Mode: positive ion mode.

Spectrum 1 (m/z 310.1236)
Major [over 25%] at m/z 166.955 [C3H4O4PS+]	310.123 [C12H25NO4PS+ (precursor)]	100.022 [C4H6NS+]	223.020 [C7H12O4PS+]	118.033 [C4H8NOS+]	279.080 [C11H20O4PS+]	254.059 [C8H17NO4PS+]	116.017 [C4H6NOS+].
Minor [up to 25%] at m/z 197.999 [C4H9NO4PS+]	293.207	255.066	184.968	195.110	135.119	281.080	291.192	308.172	225.018	193.124	193.151	105.034	280.085	292.118.
Which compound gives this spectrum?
C12H25NO4PS+; most likely C12H24NO4PS as [M+H]+. No structure assigned. Confidence 0.81. RT = 4.5 min

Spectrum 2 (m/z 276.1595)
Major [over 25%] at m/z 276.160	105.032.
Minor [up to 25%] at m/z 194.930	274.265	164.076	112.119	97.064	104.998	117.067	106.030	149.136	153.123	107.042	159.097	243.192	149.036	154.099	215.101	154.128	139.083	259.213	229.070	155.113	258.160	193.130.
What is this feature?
Tentative composition C16H22NO3+. This scan alone may not settle the call. RT = 5.4 min

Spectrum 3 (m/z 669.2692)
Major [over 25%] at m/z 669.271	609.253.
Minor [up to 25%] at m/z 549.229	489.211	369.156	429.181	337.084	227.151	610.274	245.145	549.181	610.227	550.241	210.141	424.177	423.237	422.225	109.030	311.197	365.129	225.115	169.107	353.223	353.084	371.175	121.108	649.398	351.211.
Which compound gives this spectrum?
Losses from the precursor: C2H4O2 to 609.253, C6H12O6 to 489.211. No confident formula. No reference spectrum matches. RT = 4.8 min

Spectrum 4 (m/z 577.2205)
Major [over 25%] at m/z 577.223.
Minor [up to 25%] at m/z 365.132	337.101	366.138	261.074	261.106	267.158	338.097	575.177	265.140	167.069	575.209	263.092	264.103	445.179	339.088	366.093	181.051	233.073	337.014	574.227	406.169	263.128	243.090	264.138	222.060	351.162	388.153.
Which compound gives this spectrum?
Tentative composition C27H38NaO12+. Another ion of the same compound would help confirm this. RT = 3.0 min

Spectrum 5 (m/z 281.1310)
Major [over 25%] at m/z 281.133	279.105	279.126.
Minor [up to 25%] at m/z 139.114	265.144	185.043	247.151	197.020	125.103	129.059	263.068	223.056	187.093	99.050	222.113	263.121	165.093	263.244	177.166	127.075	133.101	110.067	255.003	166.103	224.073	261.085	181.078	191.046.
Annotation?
Losses from the precursor: H2O to 263.121. No confident formula. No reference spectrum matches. RT = 2.4 min

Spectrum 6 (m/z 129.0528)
Major [over 25%] at m/z 101.061 [C5H9O2+]	129.055 [C6H9O3+ (precursor)].
Identity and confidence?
Tentative composition C6H9O3+. This scan alone may not settle the call. Confidence 0.88. RT = 2.8 min.
Structure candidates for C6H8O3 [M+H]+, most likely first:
- Furaneol, CC1=C(O)C(=O)C(C)O1: 12%
- 5-hydroxy-3,4-dimethyl-3H-furan-2-one, CC1=C(O)OC(=O)C1C: 5%
- 3-ethenyl-1,4-dioxan-2-one, C=CC1OCCOC1=O: 4%
- 3-oxopent-1-enyl formate, CCC(=O)C=COC=O: 3%
- other: 76%

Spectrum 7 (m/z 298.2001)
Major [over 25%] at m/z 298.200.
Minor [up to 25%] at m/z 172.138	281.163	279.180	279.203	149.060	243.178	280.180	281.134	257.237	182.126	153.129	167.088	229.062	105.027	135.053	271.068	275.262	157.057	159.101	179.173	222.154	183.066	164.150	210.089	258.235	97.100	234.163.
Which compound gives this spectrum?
Tentative composition C16H28NO4+. This scan alone may not settle the call. RT = 3.8 min

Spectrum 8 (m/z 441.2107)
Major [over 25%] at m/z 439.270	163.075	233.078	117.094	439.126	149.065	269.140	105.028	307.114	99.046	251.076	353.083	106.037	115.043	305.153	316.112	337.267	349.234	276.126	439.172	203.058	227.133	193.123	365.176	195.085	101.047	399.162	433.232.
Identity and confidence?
Losses from the precursor: C3H6 to 399.162. Small ions: 99.046 C5H7O2+. No confident formula. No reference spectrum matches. RT = 4.8 min

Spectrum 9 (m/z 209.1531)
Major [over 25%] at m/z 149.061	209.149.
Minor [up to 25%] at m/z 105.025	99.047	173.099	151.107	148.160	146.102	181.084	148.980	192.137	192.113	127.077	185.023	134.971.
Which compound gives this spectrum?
Tentative composition C13H21O2+. This scan alone may not settle the call. Some main peaks are unassigned, so the spectrum may be mixed. RT = 3.6 min

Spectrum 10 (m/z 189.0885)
Major [over 25%] at m/z 189.090 [C10H14NaO2+ (precursor)].
Minor [up to 25%] at m/z 125.096 [C8H13O+]	107.084	171.125	143.988.
What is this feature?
Tentative composition C10H14NaO2+. Confidence 0.51. RT = 2.7 min

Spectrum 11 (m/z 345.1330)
Major [over 25%] at m/z 163.074 [C10H11O2+]	345.133 [C19H21O6+ (precursor)]	179.068	105.034 [C7H5O+].
Minor [up to 25%] at m/z 164.083	149.063	327.223	165.081	343.192	239.107 [C16H15O2+]	193.133	309.204	151.049	167.088	211.124	249.122	328.192	189.120	284.146	283.097	150.073	210.144	197.117	276.087	221.023	271.108	105.007	165.057.
Identity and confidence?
C19H21O6+; most likely C19H20O6 as [M+H]+. No structure assigned. Confidence 0.82. RT = 4.5 min

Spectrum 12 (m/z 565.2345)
Major [over 25%] at m/z 251.124 [C12H20NaO4+].
Minor [up to 25%] at m/z 337.102 [C18H18NaO5+]	252.130	338.116	239.061.
What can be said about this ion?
Tentative composition C30H38NaO9+. Confidence 0.57. RT = 2.3 min

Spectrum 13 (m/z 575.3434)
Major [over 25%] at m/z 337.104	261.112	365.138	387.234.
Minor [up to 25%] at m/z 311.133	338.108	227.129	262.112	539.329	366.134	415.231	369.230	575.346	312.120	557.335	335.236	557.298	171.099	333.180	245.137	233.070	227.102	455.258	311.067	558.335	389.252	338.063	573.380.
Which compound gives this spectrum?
Tentative composition C29H51O11+. This scan alone may not settle the call. Some main peaks are unassigned, so the spectrum may be mixed. RT = 5.2 min

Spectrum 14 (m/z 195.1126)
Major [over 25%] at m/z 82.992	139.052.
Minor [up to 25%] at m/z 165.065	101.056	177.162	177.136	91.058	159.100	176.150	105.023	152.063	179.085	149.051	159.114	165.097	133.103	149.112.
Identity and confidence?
Tentative composition C8H20O3P+. This scan alone may not settle the call. Some main peaks are unassigned, so the spectrum may be mixed. RT = 4.5 min

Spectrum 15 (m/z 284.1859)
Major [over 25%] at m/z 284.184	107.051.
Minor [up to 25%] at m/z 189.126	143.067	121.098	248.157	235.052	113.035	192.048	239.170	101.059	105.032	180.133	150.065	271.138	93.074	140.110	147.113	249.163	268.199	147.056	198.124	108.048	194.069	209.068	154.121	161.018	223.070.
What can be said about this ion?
Tentative composition C15H26NO4+. This scan alone may not settle the call. RT = 3.6 min

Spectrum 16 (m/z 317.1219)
Major [over 25%] at m/z 149.057	209.080 [C11H13O4+]	281.101 [C14H17O6+]	227.093 [C11H15O5+]	150.066	194.059.
Minor [up to 25%] at m/z 263.084	197.082 [C10H13O4+]	167.070 [C9H11O3+]	299.116 [C14H19O7+]	182.059	179.032	282.098	210.086	105.035 [C7H5O+]	197.051	251.075 [C9H15O8+]	185.086	133.030 [C8H5O2+]	233.046 [C12H9O5+]	208.022	178.059	264.089	184.075	198.073	228.098	219.103 [C13H15O3+]	315.177.
Best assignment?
C14H21O8+; most likely C14H20O8 as [M+H]+. No structure assigned. Confidence 0.85. RT = 2.3 min

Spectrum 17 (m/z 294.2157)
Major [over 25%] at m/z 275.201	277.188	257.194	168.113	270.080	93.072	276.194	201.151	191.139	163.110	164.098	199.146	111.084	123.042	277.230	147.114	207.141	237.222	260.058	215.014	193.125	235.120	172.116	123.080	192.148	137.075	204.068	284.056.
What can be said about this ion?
Losses from the precursor: NH3 to 277.188. Small ions: 93.072 C7H9+. No confident formula. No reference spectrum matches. RT = 4.9 min

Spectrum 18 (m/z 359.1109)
Major [over 25%] at m/z 193.050 [C10H9O4+]	163.077 [C10H11O2+]	105.034 [C7H5O+]	163.033.
Minor [up to 25%] at m/z 357.204	164.079	298.198	359.116 [C19H19O7+ (precursor)]	163.008	225.106	149.057	240.060	255.081	343.165	357.286	181.129	289.120	230.155	321.168	150.023	335.141	194.049	247.233	250.147	303.225	128.989	97.064 [C6H9O+]	202.064.
Annotation?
Tentative composition C19H19O7+. Confidence 0.58. RT = 4.6 min

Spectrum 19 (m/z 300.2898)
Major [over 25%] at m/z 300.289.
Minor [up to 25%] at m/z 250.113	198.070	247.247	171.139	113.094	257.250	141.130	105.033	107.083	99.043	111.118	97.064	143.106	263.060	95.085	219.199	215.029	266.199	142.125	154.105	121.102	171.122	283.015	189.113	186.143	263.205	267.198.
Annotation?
Tentative composition C18H38NO2+. RT = 4.8 min

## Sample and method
Organism or sample type: Homo sapiens
Mass spectrometer: maXis
Study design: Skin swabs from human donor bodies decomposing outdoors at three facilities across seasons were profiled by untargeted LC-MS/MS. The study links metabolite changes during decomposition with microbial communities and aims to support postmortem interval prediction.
Sample metadata: treatment: decomposition of donor body outdoors; clinical group: deceased; method: reverse phase C18, positive ESI, maXis II; material: skin swab; extract: 80% methanol
Data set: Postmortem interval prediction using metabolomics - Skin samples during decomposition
